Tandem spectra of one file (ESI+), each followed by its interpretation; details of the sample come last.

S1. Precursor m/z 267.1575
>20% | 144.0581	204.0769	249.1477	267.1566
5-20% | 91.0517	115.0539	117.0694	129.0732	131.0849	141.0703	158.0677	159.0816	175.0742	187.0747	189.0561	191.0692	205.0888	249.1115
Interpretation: Mass differences fit H2O to 249.1477. Fragments with one fitting formula: 131.0849 C10H11+, 117.0694 C9H9+. Observed at 2.9 min.

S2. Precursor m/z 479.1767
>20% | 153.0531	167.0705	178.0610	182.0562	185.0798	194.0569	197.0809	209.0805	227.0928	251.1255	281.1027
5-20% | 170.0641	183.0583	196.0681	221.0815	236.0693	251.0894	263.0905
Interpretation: Peaks explained: 209.0805 C11H13O4+, 197.0809 C10H13O4+, 185.0798 C9H13O4+, 167.0705 C9H11O3+. [M+H]+ of C20H30O13; probably Kelampayoside A, COc1cc(OC2OC(COC3OCC(O)(CO)C3O)C(O)C(O)C2O)cc(OC)c1OC or a near isomer. (p = 0.83). Observed at 2.2 min.
Ranked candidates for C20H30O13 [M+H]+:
- Kelampayoside A, COc1cc(OC2OC(COC3OCC(O)(CO)C3O)C(O)C(O)C2O)cc(OC)c1OC 0.29
- COc1cc(OC2OC(COC3OCC(O)C(O)C3O)C(O)C(O)C2O)cc(OC)c1OC 0.10
- other 0.61

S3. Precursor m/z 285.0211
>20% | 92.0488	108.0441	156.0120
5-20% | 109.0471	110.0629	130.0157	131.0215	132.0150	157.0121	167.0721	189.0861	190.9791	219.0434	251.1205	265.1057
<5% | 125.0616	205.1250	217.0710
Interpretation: Likely Sulfachloropyridazine, Nc1ccc(S(=O)(=O)Nc2ccc(Cl)nn2)cc1 (C10H9ClN4O2S, [M+H]+). Class: Benzene and substituted derivatives. (p = 0.83). Observed at 2.6 min.
Ranked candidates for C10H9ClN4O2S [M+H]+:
- Sulfachloropyridazine, Nc1ccc(S(=O)(=O)Nc2ccc(Cl)nn2)cc1 0.83
- Sulfaclozine, Nc1ccc(S(=O)(=O)Nc2cncc(Cl)n2)cc1 0.05
- other 0.12

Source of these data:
Organism or sample type: Homo sapiens
Instrument: maXis
Side: Right
Time: lab visit
Treatment: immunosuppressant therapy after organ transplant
Material: face skin swab
Extract: methanol 100%
Clinical group: transplant recipients, chronic illness
Method: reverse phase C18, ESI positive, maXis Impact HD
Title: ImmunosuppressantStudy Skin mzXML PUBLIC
